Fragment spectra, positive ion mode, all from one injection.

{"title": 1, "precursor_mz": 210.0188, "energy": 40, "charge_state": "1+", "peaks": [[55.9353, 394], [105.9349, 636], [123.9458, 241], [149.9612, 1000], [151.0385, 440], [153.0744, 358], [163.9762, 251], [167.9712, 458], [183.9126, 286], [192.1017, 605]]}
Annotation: Likely inorganic or metal-containing ion. The spectrum may be mixed. Retention 4.7 min.

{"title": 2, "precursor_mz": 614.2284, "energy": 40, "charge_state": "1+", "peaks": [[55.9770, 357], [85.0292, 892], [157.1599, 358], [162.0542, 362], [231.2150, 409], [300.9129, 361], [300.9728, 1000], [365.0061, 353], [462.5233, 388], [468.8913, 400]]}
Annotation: Ion formula probably C24H40NO17+. A better scan would help confirm this. Retention 4.6 min.

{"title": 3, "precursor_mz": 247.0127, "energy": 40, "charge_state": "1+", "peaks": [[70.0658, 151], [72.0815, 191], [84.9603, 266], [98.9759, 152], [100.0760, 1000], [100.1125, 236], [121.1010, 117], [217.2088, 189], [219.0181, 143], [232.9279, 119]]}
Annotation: No annotation. The spectrum may be mixed. Retention 4.7 min.

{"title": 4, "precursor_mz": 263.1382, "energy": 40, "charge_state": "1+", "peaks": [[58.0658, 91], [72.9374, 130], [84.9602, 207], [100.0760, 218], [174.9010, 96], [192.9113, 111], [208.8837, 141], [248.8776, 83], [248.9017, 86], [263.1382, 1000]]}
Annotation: Fragments with one fitting formula: 100.0760 C5H10NO+, 58.0658 C3H8N+. The spectrum may be mixed. Retention 4.6 min.

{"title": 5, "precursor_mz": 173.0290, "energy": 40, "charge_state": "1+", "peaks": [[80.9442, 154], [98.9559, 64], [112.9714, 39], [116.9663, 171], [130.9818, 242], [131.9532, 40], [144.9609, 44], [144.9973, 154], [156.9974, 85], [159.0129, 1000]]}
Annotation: Likely magnesium adduct ion: MgC4H6N4ONa+. Retention 4.7 min.

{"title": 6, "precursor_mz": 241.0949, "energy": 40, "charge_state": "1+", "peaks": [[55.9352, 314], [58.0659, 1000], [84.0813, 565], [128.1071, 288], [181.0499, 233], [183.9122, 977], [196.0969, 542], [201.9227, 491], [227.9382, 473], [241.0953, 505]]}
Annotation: Ion formula probably C9H18KN2O3+. This ion alone may not settle the call. The spectrum may be mixed. Retention 4.6 min.

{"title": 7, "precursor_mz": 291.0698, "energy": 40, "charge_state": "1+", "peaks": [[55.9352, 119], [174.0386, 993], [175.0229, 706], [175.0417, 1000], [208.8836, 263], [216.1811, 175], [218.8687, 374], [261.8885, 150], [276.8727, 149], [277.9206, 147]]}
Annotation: Ion formula probably C10H12N4NaO5+. This spectrum alone may not be enough to confirm it. The spectrum may be mixed. Retention 4.7 min.

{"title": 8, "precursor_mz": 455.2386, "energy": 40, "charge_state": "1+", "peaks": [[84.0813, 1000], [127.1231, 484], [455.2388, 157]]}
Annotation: Candidate ion formulas, none certain: C22H35N2O8+ 0.70. The first would be C22H34N2O8 as [M+H]+. Fragments with one fitting formula: 127.1231 C7H15N2+, 84.0813 C5H10N+. Possible markers: 84.0813 (lysine or pipecolate immonium). Retention 4.6 min.

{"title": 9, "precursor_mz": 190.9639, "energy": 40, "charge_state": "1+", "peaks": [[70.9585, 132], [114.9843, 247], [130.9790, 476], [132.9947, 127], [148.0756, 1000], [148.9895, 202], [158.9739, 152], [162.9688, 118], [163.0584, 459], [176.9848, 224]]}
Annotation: Likely inorganic or metal-containing ion. The spectrum may be mixed. Retention 4.7 min.

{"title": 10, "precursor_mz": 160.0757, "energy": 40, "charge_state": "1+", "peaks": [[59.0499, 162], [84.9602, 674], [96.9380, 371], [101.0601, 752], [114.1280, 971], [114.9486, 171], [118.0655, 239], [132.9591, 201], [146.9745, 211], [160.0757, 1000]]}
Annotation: Ion formula probably C10H10NO+. May be an in-source fragment. Some main peaks are unassigned, so the spectrum may be mixed. The spectrum may be mixed. Retention 4.7 min.

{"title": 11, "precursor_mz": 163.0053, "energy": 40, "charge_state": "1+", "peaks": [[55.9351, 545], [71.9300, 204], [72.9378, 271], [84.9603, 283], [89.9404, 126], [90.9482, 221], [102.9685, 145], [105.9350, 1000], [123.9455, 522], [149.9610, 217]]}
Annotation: Likely inorganic or metal-containing ion. The spectrum may be mixed. Retention 4.7 min.

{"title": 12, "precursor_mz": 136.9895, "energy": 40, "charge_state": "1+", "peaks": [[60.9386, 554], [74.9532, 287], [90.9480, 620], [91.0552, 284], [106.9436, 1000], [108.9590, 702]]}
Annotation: Likely inorganic or metal-containing ion. Retention 4.7 min.

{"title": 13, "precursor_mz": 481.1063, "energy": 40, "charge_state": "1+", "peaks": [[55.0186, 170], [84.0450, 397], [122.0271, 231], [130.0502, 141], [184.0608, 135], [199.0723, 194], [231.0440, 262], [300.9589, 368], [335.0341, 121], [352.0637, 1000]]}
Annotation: Neutral losses: C5H7NO3 to 352.0637. Fragments with one fitting formula: 130.0502 C5H8NO3+, 84.0450 C4H6NO+, 55.0186 C3H3O+. Possible markers: 84.0450 (glutamate or glutamine fragment). Retention 4.7 min.

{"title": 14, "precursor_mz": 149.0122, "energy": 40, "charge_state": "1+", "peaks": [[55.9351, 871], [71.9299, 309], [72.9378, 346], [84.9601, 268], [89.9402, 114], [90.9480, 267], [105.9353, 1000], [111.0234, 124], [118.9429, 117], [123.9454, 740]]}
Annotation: Likely inorganic or metal-containing ion. The spectrum may be mixed. Retention 4.6 min.

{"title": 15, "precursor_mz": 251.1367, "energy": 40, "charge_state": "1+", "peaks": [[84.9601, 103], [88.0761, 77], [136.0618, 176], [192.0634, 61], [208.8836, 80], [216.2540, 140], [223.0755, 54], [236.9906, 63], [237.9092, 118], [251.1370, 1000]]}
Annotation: Composition C11H20N2NaO3+; not identified further. This ion alone may not settle the call. Retention 4.7 min.

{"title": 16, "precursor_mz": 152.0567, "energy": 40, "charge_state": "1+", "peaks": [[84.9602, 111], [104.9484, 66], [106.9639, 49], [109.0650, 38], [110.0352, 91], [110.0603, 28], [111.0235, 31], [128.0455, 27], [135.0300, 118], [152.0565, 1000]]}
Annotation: Composition C5H6N5O+; not identified further. Retention 4.7 min.

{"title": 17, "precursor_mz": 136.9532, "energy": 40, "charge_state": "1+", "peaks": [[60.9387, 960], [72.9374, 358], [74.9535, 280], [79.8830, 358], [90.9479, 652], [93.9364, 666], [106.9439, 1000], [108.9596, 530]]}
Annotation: Likely inorganic or metal-containing ion. The spectrum may be mixed. Retention 4.6 min.

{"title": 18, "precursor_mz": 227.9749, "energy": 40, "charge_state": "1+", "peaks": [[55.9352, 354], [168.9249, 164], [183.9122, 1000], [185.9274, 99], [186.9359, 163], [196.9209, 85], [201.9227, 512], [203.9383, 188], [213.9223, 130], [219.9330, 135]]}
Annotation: Likely inorganic or metal-containing ion. The spectrum may be mixed. Retention 4.7 min.

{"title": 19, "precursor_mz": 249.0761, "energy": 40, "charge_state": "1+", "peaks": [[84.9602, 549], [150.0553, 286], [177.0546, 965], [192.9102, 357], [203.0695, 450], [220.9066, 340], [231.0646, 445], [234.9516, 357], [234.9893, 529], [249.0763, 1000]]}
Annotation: Unknown. The spectrum may be mixed. Retention 4.7 min.

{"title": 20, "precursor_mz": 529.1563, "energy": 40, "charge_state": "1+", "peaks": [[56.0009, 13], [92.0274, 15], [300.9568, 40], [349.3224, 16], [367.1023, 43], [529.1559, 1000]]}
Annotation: Ion formula probably C18H32NaO16+. What was isolated is the M+2 isotope of that ion. Retention 4.7 min.

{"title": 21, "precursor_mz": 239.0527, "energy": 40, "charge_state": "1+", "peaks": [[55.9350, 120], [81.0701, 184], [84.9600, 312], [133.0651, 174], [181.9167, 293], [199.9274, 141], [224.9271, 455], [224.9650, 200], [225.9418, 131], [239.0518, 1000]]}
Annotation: Composition C9H12NaO6+; not identified further. This ion alone may not settle the call. The spectrum may be mixed. Retention 4.6 min.

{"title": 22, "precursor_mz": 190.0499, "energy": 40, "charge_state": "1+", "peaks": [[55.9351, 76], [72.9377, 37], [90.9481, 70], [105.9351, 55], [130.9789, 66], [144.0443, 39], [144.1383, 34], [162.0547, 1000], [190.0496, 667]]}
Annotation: Composition C10H8NO3+; not identified further. A better scan would help confirm this. The spectrum may be mixed. Retention 4.7 min.
Chance of each structure for C10H7NO3 [M+H]+: Kynurenic acid, O=C(O)c1cc(=O)c2ccccc2[nH]1 0.23 | 8-hydroxy-2-quinolinecarboxylic acid, O=C(O)c1ccc2cccc(O)c2n1 0.07 | (4-oxo-1H-quinolin-2-yl) formate, O=COc1cc(=O)c2ccccc2[nH]1 0.03 | none of these 0.67

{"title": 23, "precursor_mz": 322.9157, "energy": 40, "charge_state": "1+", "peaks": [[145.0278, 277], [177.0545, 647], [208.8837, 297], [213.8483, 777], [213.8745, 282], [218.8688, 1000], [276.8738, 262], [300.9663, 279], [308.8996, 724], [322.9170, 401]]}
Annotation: Likely inorganic or metal-containing ion. The spectrum may be mixed. Retention 4.7 min.

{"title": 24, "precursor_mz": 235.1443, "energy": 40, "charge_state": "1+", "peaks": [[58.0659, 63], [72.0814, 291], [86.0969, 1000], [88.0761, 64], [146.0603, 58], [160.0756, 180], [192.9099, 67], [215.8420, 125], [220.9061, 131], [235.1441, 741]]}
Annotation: [M+H]+ of C13H18N2O2; a weak lead is CC(O)CNCCc1c[nH]c2ccc(O)cc12 or something close to it. A better scan would help confirm this. The spectrum may be mixed. Retention 4.6 min.
Chance of each structure for C13H18N2O2 [M+H]+: CC(O)CNCCc1c[nH]c2ccc(O)cc12 0.09 | CC(CO)NCCc1c[nH]c2ccc(O)cc12 0.09 | none of these 0.82

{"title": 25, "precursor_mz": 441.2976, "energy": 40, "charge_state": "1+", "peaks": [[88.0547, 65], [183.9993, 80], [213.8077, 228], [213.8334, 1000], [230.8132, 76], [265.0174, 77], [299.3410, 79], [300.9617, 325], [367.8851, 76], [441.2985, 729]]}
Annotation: Ion formula probably C26H42NaO4+. This ion alone may not settle the call. Some main peaks are unassigned, so the spectrum may be mixed. Retention 4.7 min.

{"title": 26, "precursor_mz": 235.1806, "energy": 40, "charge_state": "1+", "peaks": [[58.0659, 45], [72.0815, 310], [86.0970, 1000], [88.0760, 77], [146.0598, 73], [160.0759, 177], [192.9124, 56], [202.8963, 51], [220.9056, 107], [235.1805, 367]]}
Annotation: Ion C14H23N2O+, likely [M+H]+ of C14H22N2O; structure open. Likely class: Carboxylic acids and derivatives. The spectrum may be mixed. Retention 4.6 min.

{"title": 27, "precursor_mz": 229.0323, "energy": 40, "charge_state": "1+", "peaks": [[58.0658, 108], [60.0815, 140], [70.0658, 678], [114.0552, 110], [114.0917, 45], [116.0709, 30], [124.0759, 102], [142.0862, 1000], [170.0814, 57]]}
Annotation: No confident match or formula. The spectrum may be mixed. Retention 4.7 min.

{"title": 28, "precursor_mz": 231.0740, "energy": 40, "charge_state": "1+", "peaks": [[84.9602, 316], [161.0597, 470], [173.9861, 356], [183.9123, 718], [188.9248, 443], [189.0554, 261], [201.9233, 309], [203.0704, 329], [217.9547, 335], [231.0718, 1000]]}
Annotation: Unassigned. The spectrum may be mixed. Retention 4.7 min.

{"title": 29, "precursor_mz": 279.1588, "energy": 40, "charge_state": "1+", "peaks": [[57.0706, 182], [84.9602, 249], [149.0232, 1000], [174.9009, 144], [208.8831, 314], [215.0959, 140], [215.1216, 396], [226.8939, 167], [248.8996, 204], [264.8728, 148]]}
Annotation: Fragments with one fitting formula: 57.0706 C4H9+. Retention 4.7 min.

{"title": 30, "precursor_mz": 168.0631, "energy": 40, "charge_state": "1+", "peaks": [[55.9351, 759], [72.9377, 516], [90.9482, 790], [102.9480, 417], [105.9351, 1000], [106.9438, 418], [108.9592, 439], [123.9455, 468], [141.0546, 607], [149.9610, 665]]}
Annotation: Likely inorganic or metal-containing ion. The spectrum may be mixed. Retention 4.6 min.

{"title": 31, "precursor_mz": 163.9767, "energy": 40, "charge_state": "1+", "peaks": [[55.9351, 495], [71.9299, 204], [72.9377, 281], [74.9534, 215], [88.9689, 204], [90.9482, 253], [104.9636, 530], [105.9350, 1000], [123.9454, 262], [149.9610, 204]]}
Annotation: Likely inorganic or metal-containing ion. Retention 4.7 min.

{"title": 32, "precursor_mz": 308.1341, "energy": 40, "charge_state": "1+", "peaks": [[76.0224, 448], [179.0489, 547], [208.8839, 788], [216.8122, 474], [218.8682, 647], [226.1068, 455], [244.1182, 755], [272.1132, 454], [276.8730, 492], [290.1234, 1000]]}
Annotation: Ion C12H22NO8+, likely [M+H]+ of C12H21NO8; structure open. Some main peaks are unassigned, so the spectrum may be mixed. Retention 4.6 min.

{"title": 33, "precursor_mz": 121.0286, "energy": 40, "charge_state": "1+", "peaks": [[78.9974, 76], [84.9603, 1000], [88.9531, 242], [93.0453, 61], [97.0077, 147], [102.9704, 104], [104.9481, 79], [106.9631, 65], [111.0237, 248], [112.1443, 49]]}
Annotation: Ion formula probably C7H5O2+. May be an in-source fragment. Some main peaks are unassigned, so the spectrum may be mixed. The spectrum may be mixed. Retention 4.7 min.

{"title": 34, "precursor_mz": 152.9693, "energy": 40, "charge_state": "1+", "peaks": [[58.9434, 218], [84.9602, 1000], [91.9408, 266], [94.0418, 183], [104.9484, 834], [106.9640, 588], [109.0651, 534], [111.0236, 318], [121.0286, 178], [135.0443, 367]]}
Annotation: Likely inorganic or metal-containing ion. The spectrum may be mixed. Retention 4.6 min.

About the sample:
Source: Triticum aestivum
Acquired on: Thermo Q Exactive HF-X Orbitrap
Run details: method: positive polarity, C18; strain: Zhengmai 7698; extract: 80% methanol; material: grain; cultivar: ZM7698; sample source: wheat grains
Data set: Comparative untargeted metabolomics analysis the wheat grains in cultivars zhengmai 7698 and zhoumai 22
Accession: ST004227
